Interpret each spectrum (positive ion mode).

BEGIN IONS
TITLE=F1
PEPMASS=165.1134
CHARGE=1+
124.0869 100 C6H10N3+ (loss of C2H3N)
115.9642 62
165.1135 61 C8H13N4+ (precursor)
148.0869 56 C8H10N3+ (loss of NH3)
107.0602 37 C6H7N2+ (loss of C2H6N2)
83.0606 32 C4H7N2+ (loss of C4H6N2)
123.0804 27
133.9744 17
116.9722 10
125.0710 7
123.0911 7 C7H11N2+ (loss of CH2N2)
END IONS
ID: Best ion formula, uncertain: C8H13N4+. Observed at 9.1 min.

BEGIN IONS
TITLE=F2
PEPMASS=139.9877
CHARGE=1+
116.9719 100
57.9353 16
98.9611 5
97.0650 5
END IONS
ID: Reads as inorganic or metal-containing ion. Observed at 9.8 min.

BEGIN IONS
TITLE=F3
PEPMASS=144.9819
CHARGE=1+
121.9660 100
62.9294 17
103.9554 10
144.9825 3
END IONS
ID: Reads as inorganic or metal-containing ion. Observed at 10.9 min.

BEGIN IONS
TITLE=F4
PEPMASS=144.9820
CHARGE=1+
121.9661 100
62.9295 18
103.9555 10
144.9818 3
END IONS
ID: Reads as inorganic or metal-containing ion. Observed at 9.4 min.

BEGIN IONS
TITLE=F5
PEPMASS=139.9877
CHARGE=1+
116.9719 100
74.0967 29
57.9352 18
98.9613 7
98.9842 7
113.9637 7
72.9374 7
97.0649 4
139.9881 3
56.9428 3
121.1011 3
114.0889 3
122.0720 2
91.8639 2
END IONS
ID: Reads as inorganic or metal-containing ion. Observed at 8.8 min.

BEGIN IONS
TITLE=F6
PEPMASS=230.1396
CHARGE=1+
230.1398 100 C12H16N5+ (precursor)
124.0866 10 C6H10N3+
148.0861 7 C8H10N3+ (loss of C4H6N2)
198.0763 6
153.1527 6
60.9704 5
END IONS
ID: Ion formula C12H16N5+; adduct and structure open. This scan alone may not settle the call. Observed at 11.7 min.

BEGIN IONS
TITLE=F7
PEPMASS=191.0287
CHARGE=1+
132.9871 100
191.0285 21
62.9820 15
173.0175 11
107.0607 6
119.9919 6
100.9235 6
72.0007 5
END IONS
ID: Reads as inorganic or metal-containing ion. Observed at 11.7 min.

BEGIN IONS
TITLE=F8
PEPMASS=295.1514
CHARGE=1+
295.1516 100 C14H24NaO5+ (precursor)
237.1097 90 C11H18NaO4+ (loss of C3H6O)
123.0414 53 C5H8NaO2+
179.0677 46 C8H12NaO3+
195.0993 37 C9H16NaO3+
90.9767 27
158.9642 10
137.0572 8 C6H10NaO2+
100.1012 7
181.0841 7 C8H14NaO3+
260.2878 6
78.0056 5
END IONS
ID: Likely formula C14H24O5 ([M+Na]+, ion C14H24NaO5+). Observed at 8.9 min.
Chance of each structure for C14H24O5 [M+Na]+: CC(CC1COC(C)(C)O1)C1OC(C)(C)OC1C=O, p=0.10; CC=CC1OC(C)(C)OC1C(O)C1COC(C)(C)O1, p=0.05; none of these, p=0.85

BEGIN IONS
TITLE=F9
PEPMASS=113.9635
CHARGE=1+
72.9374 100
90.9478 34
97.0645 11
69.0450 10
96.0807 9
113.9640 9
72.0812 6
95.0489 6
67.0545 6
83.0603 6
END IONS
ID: Likely iron adduct ion: FeC2H4NO+. Observed at 9.0 min.

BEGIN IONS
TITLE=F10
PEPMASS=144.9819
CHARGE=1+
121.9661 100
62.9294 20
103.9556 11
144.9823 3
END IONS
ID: Reads as inorganic or metal-containing ion. Observed at 8.9 min.

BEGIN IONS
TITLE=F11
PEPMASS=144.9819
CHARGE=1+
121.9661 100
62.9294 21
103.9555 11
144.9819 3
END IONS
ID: Reads as inorganic or metal-containing ion. Observed at 9.9 min.

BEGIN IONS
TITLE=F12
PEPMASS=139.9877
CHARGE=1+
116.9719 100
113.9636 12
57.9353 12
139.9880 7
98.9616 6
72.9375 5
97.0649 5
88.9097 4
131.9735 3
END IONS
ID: Reads as inorganic or metal-containing ion. Observed at 9.3 min.

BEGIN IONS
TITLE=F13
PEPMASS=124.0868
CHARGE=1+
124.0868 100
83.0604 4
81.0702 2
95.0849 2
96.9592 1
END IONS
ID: Ion formula C6H10N3+; adduct and structure open. Observed at 10.7 min.

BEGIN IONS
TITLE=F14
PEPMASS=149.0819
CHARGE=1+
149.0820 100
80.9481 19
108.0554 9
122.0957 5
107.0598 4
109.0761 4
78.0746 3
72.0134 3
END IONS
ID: Ion formula C7H9N4+; adduct and structure open. Observed at 11.8 min.

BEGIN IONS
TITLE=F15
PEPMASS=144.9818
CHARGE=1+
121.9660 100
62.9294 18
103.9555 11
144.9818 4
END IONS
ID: Reads as inorganic or metal-containing ion. Observed at 11.4 min.

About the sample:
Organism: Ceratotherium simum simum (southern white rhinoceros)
Instrument: Q Exactive
Study design: Fecal extracts from rhinoceroses were profiled by untargeted LC-MS/MS. Samples come from two sites (a US zoo and a population) and span several collection dates, with blanks, QC and standards included.
Preparation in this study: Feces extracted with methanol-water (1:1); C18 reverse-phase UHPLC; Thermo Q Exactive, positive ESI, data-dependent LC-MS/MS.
Latitude and longitude as deposited: 32.88 N, 117.23 W
Setting: zoo
Method: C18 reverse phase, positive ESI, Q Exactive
Extract: methanol-water (1:1)
Material: feces
Health: healthy
Sex: female
Study: SD Zoo - Rhino fecal samples 2019
Repository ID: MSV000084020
